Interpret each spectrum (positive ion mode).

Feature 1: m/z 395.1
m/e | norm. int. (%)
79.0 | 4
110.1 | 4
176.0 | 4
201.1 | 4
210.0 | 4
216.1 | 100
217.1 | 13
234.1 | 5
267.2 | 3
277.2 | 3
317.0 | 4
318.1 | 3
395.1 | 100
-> C21H24NaO6+; most likely C21H24O6 as [M+Na]+. No structure assigned. RT = 3.9 min.
Chance of each structure for C21H24O6 [M+Na]+: C=CCc1cc(OC)c(OC(C)C(O)c2ccc3c(c2)OCO3)c(OC)c1 (0.44) | none of these (0.56)

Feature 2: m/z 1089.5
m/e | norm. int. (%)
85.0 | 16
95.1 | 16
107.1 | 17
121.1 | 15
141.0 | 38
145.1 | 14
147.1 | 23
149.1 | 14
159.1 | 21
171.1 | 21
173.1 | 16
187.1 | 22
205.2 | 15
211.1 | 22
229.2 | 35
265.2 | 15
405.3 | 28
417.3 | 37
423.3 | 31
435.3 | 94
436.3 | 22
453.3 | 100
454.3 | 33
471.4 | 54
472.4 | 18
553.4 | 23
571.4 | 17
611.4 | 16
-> C53H85O23+; most likely C53H84O23 as [M+H]+. No structure assigned. RT = 3.0 min.
Chance of each structure for C53H84O23 [M+H]+: CC=C(C)C(=O)OC1C(O)C2(CO)C(O)CC3(C)C(=CCC4C5(C)CCC(OC6OC(C(=O)O)C(OC7OC(CO)C(O)C(O)C7O)C(O)C6OC6OC(CO)C(O)C(O)C6O)C(C)(CO)C5CCC43C)C2CC1(C)C (0.45) | escin IVe, CC=C(C)C(=O)OCC12C(O)CC3(C)C(=CCC4C5(C)CCC(OC6OC(C(=O)O)C(OC7OC(CO)C(O)C(O)C7O)C(O)C6OC6OC(CO)C(O)C(O)C6O)C(C)(CO)C5CCC43C)C1CC(C)(C)C(O)C2O (0.19) | CC=C(C)C(=O)OC1C(O)C(C)(C)CC2C3=CCC4C5(C)CCC(OC6OC(C(=O)O)C(OC7OC(CO)C(O)C(O)C7O)C(O)C6OC6OC(CO)C(O)C(O)C6O)C(C)(CO)C5CCC4(C)C3(C)CC(O)C21CO (0.11) | none of these (0.25)

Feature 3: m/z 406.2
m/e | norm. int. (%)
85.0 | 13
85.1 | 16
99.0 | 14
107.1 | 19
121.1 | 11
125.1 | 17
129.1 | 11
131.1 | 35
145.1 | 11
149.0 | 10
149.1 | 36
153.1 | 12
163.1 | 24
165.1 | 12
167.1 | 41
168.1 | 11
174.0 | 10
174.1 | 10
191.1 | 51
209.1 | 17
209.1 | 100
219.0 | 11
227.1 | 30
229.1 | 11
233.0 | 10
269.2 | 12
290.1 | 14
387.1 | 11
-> Likely 12:4+3O fatty acyl hexoside, O=C(O)CC1CCC(=O)C1CC=CCCOC1OC(CO)C(O)C(O)C1O or a close isomer (C18H28O9, [M+NH4]+). Class: Fatty Acyls. RT = 2.1 min.
Chance of each structure for C18H28O9 [M+NH4]+: 12:4+3O fatty acyl hexoside, O=C(O)CC1CCC(=O)C1CC=CCCOC1OC(CO)C(O)C(O)C1O (0.71) | beta-Glucopyranosyl-11-hydroxyjasmonic acid, CC(C=CCC1C(=O)CCC1CC(=O)O)OC1OC(CO)C(O)C(O)C1O (0.06) | O=C(O)CC1CCC(=O)C1CC=CCCOC1C(CO)OC(O)C(O)C1O (0.05) | O=C(O)CC1CCC(=O)C1CCC=CCOC1OC(CO)C(O)C(O)C1O (0.04) | none of these (0.14)

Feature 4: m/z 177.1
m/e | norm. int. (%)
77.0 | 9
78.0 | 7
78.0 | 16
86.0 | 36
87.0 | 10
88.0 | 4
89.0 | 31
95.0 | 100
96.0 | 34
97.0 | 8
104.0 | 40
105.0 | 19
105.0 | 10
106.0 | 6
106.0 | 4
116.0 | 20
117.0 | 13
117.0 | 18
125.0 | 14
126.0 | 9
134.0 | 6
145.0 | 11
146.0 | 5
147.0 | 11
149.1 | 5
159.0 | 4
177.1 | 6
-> Tentative composition C10H9O3+. This ion alone may not settle the call. RT = 2.2 min

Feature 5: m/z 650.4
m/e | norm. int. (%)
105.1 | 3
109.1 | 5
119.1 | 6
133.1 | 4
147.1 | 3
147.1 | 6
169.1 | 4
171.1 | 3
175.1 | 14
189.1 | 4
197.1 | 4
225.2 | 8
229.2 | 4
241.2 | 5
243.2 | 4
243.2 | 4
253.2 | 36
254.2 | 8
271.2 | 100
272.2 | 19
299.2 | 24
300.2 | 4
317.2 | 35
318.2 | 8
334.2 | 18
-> Tentative composition C40H60NO6+. RT = 3.8 min

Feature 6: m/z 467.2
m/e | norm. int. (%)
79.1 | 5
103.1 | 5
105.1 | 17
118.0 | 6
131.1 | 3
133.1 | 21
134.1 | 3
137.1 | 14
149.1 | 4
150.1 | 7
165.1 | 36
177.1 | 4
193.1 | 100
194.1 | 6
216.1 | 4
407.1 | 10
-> [M+Na]+ of C24H28O8; best candidate, uncertain: C=CCc1cc(OC)c(OC(C)C(OC(C)=O)c2cc(OC)c3c(c2)OCO3)c(OC)c1. Class: Benzene and substituted derivatives. RT = 4.0 min.
Chance of each structure for C24H28O8 [M+Na]+: C=CCc1cc(OC)c(OC(C)C(OC(C)=O)c2cc(OC)c3c(c2)OCO3)c(OC)c1 (0.58) | none of these (0.42)

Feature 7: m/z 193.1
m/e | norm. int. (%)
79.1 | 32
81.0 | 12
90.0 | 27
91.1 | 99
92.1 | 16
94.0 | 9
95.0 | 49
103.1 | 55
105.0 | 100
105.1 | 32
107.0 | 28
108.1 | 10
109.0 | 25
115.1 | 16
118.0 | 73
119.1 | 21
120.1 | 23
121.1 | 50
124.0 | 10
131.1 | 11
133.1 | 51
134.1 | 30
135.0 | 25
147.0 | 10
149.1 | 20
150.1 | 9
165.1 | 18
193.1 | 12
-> Composition C11H13O3+; not identified further. RT = 3.9 min

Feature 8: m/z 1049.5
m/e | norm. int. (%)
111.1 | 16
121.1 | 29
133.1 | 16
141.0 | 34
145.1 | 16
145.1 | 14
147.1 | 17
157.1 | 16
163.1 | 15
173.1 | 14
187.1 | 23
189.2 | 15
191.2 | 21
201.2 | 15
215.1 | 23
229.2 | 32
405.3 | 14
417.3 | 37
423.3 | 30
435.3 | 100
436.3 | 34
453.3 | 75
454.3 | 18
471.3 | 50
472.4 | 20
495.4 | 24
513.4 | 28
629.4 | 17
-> Tentatively CC(=O)OC1C(O)C(C)(C)CC2C3=CCC4C5(C)CCC(OC6OC(C(=O)O)C(OC7OC(CO)C(O)C(O)C7O)C(O)C6OC6OC(CO)C(O)C(O)C6O)C(C)(CO)C5CCC4(C)C3(C)CC(O)C21CO or a related isomer (C50H80O23, [M+H]+). Class: Prenol lipids. RT = 2.7 min.
Chance of each structure for C50H80O23 [M+H]+: CC(=O)OC1C(O)C2(CO)C(O)CC3(C)C(=CCC4C5(C)CCC(OC6OC(C(=O)O)C(OC7OC(CO)C(O)C(O)C7O)C(O)C6OC6OC(CO)C(O)C(O)C6O)C(C)(CO)C5CCC43C)C2CC1(C)C (0.30) | CC(=O)OC1C(O)C(C)(C)CC2C3=CCC4C5(C)CCC(OC6OC(C(=O)O)C(OC7OC(CO)C(O)C(O)C7O)C(O)C6OC6OC(CO)C(O)C(O)C6O)C(C)(CO)C5CCC4(C)C3(C)CC(O)C21CO (0.30) | none of these (0.40)

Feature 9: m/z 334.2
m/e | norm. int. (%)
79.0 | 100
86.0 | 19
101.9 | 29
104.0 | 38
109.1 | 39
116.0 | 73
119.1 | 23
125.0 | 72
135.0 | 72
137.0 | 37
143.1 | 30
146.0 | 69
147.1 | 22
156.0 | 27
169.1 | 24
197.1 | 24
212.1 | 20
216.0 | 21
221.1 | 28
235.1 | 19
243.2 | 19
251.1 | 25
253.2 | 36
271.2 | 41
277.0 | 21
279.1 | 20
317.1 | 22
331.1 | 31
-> Tentative composition C20H32NO3+. This ion alone may not settle the call. RT = 3.8 min

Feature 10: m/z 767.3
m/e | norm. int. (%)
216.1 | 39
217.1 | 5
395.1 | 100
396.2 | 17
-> C42H48NaO12+; most likely C21H24O6 as [2M+Na]+. No structure assigned. This ion alone may not settle the call. RT = 3.9 min

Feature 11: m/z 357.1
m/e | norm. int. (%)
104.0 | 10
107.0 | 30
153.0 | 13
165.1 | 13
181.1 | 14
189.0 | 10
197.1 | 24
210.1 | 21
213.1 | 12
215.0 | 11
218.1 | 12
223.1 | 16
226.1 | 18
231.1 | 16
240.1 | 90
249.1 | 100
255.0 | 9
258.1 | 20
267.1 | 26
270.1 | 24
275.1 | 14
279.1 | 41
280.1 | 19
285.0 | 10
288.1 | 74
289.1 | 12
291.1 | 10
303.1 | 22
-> Tentative composition C19H14N2NaO4+. This ion alone may not settle the call. RT = 3.4 min

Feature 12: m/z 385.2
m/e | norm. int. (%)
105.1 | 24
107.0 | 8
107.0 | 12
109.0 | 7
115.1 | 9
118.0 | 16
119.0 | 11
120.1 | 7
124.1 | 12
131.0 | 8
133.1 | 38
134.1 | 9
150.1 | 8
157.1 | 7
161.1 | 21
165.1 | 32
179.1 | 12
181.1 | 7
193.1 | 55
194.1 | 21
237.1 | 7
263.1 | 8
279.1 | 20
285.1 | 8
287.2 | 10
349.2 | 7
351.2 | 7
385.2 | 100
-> Composition C23H29O5+; not identified further. RT = 3.8 min

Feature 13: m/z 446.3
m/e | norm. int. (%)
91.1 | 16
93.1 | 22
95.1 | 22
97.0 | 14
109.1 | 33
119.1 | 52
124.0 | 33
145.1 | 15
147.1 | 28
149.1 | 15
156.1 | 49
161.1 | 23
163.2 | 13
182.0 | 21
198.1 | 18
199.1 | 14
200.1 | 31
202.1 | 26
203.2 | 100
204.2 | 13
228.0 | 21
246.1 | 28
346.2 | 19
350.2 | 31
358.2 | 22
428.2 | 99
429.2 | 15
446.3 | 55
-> Composition C25H36NO6+; not identified further. Class: Prenol lipids. RT = 4.3 min

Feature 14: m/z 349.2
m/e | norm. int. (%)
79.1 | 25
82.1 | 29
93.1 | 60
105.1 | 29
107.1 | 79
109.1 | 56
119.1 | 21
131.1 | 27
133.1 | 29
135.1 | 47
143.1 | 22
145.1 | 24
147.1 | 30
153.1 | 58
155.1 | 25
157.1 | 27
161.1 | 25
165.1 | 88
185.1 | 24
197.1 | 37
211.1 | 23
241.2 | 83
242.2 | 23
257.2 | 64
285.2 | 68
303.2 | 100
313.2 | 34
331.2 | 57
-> [M+H]+ of C20H28O5; best candidate, uncertain: Gibberellin A14, C=C1CC23CC1CCC2C1(C)CCC(O)C(C)(C(=O)O)C1C3C(=O)O. RT = 3.1 min.
Chance of each structure for C20H28O5 [M+H]+: Gibberellin A14, C=C1CC23CC1CCC2C1(C)CCC(O)C(C)(C(=O)O)C1C3C(=O)O (0.55) | C=C1CC23CC1CCC2C1(CO)CCCC(C)(C(=O)O)C1C3C(=O)O (0.11) | Gibberellin A53, C=C1CC23CC1(O)CCC2C1(C)CCCC(C)(C(=O)O)C1C3C(=O)O (0.10) | C=C1CC23CC1CCC2C1(C)CCCC(C)(C(=O)O)C1(O)C3C(=O)O (0.05) | none of these (0.19)

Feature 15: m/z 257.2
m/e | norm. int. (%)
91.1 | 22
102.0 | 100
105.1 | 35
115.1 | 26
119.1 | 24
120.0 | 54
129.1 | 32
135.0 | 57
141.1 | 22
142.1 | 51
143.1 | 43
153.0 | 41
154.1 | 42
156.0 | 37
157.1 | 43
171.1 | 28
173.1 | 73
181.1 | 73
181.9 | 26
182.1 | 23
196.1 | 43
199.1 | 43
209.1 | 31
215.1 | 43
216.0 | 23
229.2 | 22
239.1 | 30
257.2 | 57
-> Tentative composition C17H21O2+. RT = 4.0 min

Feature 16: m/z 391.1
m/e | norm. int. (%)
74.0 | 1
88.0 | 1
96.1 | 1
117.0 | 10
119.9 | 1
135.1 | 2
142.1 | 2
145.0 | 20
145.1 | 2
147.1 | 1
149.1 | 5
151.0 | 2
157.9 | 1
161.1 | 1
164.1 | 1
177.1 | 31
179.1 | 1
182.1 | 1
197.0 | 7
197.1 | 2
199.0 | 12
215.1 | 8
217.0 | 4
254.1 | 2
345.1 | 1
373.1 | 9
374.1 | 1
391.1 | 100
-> [M+Na]+ of C17H20O9; best candidate, uncertain: 3-O-Feruloylquinic acid, COc1cc(C=CC(=O)OC2CC(O)(C(=O)O)CC(O)C2O)ccc1O. Class: Organooxygen compounds. RT = 2.1 min.
Chance of each structure for C17H20O9 [M+Na]+: 3-O-Feruloylquinic acid, COc1cc(C=CC(=O)OC2CC(O)(C(=O)O)CC(O)C2O)ccc1O (0.68) | 4-Feruloylquinic acid, COc1cc(C=CC(=O)OC2C(O)CC(O)(C(=O)O)CC2O)ccc1O (0.09) | none of these (0.23)

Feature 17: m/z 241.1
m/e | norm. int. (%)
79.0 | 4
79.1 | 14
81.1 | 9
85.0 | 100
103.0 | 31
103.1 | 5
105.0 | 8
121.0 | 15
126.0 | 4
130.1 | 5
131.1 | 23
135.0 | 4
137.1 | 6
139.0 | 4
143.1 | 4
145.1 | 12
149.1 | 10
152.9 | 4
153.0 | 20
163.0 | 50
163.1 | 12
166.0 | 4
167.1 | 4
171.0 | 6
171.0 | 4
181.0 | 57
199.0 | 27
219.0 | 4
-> Tentative composition C13H21O4+. A better scan would help confirm this. RT = 2.3 min

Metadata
Acquired on: Maxis II HD Bruker q-TOF
Run type: standard
Dataset: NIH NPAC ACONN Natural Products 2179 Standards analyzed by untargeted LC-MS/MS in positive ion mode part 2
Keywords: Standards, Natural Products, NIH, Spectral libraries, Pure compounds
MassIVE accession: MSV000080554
